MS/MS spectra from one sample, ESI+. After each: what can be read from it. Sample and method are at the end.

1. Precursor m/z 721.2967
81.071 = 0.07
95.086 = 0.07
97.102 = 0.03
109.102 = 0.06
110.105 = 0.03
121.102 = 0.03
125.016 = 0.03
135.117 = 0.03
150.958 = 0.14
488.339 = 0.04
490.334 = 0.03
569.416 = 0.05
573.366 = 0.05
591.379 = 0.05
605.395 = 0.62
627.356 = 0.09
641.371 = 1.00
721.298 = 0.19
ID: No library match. Formula: undetermined. By mass alone: 109.102 C8H13+, 95.086 C7H11+, 81.071 C6H9+. RT = 781 s

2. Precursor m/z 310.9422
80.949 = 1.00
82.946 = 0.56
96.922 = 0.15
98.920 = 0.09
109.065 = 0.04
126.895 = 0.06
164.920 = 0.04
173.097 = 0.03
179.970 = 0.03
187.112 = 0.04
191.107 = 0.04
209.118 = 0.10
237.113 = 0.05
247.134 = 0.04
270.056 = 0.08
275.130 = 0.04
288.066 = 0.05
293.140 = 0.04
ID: Likely inorganic or metal-containing ion. Confidence 0.80. RT = 35 s

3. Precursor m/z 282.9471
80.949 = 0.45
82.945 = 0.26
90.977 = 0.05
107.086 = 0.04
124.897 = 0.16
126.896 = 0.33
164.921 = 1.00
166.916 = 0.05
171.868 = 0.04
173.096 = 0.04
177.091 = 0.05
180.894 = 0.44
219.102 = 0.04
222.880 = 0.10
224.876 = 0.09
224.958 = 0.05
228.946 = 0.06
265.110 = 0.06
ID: Likely inorganic or metal-containing ion. Confidence 0.65. RT = 35 s

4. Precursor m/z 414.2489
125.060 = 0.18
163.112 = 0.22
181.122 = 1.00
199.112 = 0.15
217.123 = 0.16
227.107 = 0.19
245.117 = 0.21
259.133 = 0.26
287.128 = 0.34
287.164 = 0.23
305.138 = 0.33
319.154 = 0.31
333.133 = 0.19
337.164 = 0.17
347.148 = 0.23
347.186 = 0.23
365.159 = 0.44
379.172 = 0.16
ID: Ion C21H36NO7+, likely [M+NH4]+ of C21H32O7; structure open. RT = 529 s

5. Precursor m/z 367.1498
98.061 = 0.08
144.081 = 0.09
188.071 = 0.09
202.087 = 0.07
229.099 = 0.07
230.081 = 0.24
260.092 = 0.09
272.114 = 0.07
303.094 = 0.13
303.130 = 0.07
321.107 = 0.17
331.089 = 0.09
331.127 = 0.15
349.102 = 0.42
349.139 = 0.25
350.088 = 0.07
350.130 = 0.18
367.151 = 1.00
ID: Composition C17H23N2O7+; not identified further. A better scan would help confirm this. RT = 87 s

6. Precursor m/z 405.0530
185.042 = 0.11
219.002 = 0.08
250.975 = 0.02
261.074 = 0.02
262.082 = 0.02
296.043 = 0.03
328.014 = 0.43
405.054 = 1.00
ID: Ion C24H18ClS2+, likely [M]+ of C24H18ClS2; structure open. RT = 747 s

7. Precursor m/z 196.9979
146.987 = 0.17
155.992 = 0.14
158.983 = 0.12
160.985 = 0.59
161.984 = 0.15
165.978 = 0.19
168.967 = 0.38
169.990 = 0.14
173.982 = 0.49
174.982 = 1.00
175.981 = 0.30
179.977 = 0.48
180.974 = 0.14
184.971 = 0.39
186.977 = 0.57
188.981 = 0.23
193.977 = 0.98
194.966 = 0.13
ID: Likely inorganic or metal-containing ion. Confidence 0.65. RT = 32 s

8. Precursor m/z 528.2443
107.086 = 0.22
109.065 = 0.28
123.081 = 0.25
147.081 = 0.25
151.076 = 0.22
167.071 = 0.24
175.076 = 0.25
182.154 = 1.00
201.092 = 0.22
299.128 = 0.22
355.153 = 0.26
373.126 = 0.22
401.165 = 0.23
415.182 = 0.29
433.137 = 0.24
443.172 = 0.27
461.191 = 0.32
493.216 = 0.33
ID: Ion formula probably C25H38NO11+. Another ion of the same compound would help confirm this. Confidence 0.80. RT = 404 s.
Annotated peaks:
m/z 107.086 C8H11+
m/z 109.065 C7H9O+
m/z 123.081 C8H11O+
m/z 147.081 C10H11O+
m/z 151.076 C9H11O2+
m/z 167.071 C9H11O3+
m/z 175.076 C11H11O2+
m/z 182.154 C11H20NO+
m/z 201.092 C13H13O2+
m/z 443.172 C24H27O8+ (CH11NO3 lost)
m/z 461.191 C20H31NO11+•

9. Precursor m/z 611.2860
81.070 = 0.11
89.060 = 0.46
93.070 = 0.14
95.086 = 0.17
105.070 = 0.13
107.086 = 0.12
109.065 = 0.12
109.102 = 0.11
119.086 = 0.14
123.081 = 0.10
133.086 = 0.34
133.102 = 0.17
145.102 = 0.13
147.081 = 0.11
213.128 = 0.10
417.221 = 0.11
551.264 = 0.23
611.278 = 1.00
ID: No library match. Formula: undetermined. By mass alone: 145.102 C11H13+, 133.102 C10H13+, 123.081 C8H11O+, 119.086 C9H11+, 109.102 C8H13+, 109.065 C7H9O+, 107.086 C8H11+, 105.070 C8H9+, 95.086 C7H11+, 93.070 C7H9+, 89.060 C4H9O2+, 81.070 C6H9+. RT = 648 s

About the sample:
Source given for the study: environmental samples
Mass spectrometer: Q Exactive
Preparation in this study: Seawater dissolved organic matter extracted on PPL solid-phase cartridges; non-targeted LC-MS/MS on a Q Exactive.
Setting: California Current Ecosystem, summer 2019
Extract: PPL solid-phase extraction
Material: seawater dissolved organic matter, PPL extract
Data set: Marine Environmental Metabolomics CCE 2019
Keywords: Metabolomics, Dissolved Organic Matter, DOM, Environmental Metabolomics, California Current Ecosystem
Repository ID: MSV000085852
